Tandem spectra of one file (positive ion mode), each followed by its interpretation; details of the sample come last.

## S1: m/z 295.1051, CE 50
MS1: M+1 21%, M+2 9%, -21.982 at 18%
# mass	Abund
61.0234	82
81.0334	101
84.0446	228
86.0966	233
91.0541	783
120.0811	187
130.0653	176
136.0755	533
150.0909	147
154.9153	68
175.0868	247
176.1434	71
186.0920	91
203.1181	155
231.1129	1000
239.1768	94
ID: Tentative composition C12H20KN2O4+. This ion alone may not settle the call. Confidence 0.79. tR 101 s.
Peak formulas, by exact mass: 81.0334 C5H5O+; 84.0446 C4H6NO+; 86.0966 C5H12N+; 91.0541 C7H7+; 120.0811 C8H10N+ loss of C4H10KNO4; 130.0653 C9H8N+ loss of C3H12KNO4; 136.0755 C8H10NO+ loss of C4H10KNO3; 150.0909 C9H12NO+ loss of C3H8KNO3; 175.0868 C10H11N2O+ loss of C2H9KO3; 186.0920 C12H12NO+ loss of H8KNO3; 203.1181 C12H15N2O+ loss of H5KO3

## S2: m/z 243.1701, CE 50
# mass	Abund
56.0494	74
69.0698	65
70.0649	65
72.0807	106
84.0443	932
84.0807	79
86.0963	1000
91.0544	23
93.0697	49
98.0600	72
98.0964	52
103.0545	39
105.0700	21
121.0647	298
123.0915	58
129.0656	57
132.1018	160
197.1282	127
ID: Tentative composition C12H23N2O3+. Confidence 0.53. The spectrum may be mixed. tR 100 s.
Peak formulas, by exact mass: 56.0494 C3H6N+ loss of C9H17NO3; 69.0698 C5H9+ loss of C7H14N2O3; 70.0649 C4H8N+ loss of C8H15NO3; 72.0807 C4H10N+ loss of C8H13NO3; 84.0443 C4H6NO+ loss of C8H17NO2; 84.0807 C5H10N+ loss of C7H13NO3; 86.0963 C5H12N+ loss of C7H11NO3; 93.0697 C7H9+ loss of C5H14N2O3; 98.0600 C5H8NO+ loss of C7H15NO2; 98.0964 C6H12N+ loss of C6H11NO3; 121.0647 C8H9O+ loss of C4H14N2O2; 123.0915 C7H11N2+ loss of C5H12O3; 129.0656 C5H9N2O2+ loss of C7H14O; 132.1018 C6H14NO2+ loss of C6H9NO; 197.1282 C10H17N2O2+ loss of C2H6O

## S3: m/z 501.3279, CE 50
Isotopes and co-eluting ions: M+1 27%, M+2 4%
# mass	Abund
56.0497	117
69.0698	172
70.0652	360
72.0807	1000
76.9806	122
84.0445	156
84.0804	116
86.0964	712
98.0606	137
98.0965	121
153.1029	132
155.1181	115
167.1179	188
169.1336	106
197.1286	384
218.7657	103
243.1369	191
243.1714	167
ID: Small ions: 169.1336 C9H17N2O+, 167.1179 C9H15N2O+, 155.1181 C8H15N2O+, 98.0965 C6H12N+, 86.0964 C5H12N+, 84.0804 C5H10N+, 84.0445 C4H6NO+, 72.0807 C4H10N+, 70.0652 C4H8N+, 69.0698 C5H9+, 56.0497 C3H6N+. Commonly read as 86.0964 (leucine or isoleucine immonium), 84.0445 (glutamate or glutamine fragment), 70.0652 (proline immonium), though other structures fit. Tentative formulas, best first: C24H45N4O7+ (73% of fragment height). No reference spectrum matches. tR 100 s.

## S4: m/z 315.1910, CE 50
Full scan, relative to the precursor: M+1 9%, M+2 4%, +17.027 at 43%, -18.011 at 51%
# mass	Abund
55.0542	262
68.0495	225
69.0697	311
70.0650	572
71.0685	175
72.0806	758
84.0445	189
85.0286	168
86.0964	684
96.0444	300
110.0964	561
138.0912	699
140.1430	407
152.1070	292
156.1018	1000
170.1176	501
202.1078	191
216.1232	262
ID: Tentative composition C15H27N2O5+. Confidence 0.65. tR 100 s.
Peak formulas, by exact mass: 55.0542 C4H7+; 68.0495 C4H6N+; 69.0697 C5H9+; 70.0650 C4H8N+; 72.0806 C4H10N+; 84.0445 C4H6NO+; 85.0286 C4H5O2+; 86.0964 C5H12N+; 96.0444 C5H6NO+; 110.0964 C7H12N+; 138.0912 C8H12NO+ loss of C7H15NO4; 140.1430 C9H18N+ loss of C6H9NO5; 152.1070 C9H14NO+ loss of C6H13NO4; 156.1018 C8H14NO2+ loss of C7H13NO3; 170.1176 C9H16NO2+ loss of C6H11NO3; 202.1078 C9H16NO4+ loss of C6H11NO; 216.1232 C10H18NO4+ loss of C5H9NO

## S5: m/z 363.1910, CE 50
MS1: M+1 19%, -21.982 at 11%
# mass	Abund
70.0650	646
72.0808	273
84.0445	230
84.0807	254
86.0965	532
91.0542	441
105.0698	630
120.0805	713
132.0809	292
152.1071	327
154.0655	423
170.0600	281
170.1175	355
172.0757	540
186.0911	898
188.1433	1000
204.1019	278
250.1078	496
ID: Tentative composition C19H27N2O5+. Confidence 0.82. tR 101 s.
Peak formulas, by exact mass: 70.0650 C4H8N+; 72.0808 C4H10N+; 84.0445 C4H6NO+; 84.0807 C5H10N+; 86.0965 C5H12N+; 91.0542 C7H7+; 105.0698 C8H9+; 120.0805 C8H10N+; 132.0809 C9H10N+; 152.1071 C9H14NO+; 154.0655 C11H8N+; 170.0600 C11H8NO+ loss of C8H19NO4; 170.1175 C9H16NO2+ loss of C10H11NO3; 172.0757 C11H10NO+ loss of C8H17NO4; 186.0911 C12H12NO+ loss of C7H15NO4; 188.1433 C13H18N+ loss of C6H9NO5; 204.1019 C12H14NO2+ loss of C7H13NO3; 250.1078 C13H16NO4+ loss of C6H11NO

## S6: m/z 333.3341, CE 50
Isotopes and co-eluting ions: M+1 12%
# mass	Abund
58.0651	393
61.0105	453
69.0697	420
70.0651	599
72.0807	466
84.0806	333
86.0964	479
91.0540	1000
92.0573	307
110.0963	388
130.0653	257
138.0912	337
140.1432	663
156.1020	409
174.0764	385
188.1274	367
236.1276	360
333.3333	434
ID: Ion formula C23H42N+; adduct and structure open. What was isolated is the M+1 isotope of that ion. tR 101 s.

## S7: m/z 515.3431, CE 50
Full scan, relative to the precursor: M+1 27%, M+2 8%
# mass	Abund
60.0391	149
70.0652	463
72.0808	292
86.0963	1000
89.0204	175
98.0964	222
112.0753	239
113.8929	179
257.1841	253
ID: Small ions: 112.0753 C6H10NO+, 98.0964 C6H12N+, 86.0963 C5H12N+, 72.0808 C4H10N+, 70.0652 C4H8N+. Commonly read as 86.0963 (leucine or isoleucine immonium), 70.0652 (proline immonium), though other structures fit. No confident formula. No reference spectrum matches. tR 100 s.

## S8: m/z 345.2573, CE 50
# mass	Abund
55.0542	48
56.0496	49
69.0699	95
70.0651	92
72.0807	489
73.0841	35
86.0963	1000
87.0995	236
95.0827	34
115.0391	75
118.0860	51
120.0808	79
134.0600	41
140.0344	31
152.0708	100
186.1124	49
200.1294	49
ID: [M+H]+ of C17H33N3O4; a weak lead is Leu-Ile-Val, CCC(C)C(NC(=O)C(N)CC(C)C)C(=O)NC(C(=O)O)C(C)C or something close to it. What was isolated is the M+1 isotope of that ion. Confidence 0.51. The spectrum may be mixed. tR 100 s.

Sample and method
Sample origin: Escherichia coli
Mass spectrometer: Thermo Orbitrap Exploris 240
Time: 4 h
Material: culture supernatant
Strain: clinical isolate
Treatment: untreated growth control
Study: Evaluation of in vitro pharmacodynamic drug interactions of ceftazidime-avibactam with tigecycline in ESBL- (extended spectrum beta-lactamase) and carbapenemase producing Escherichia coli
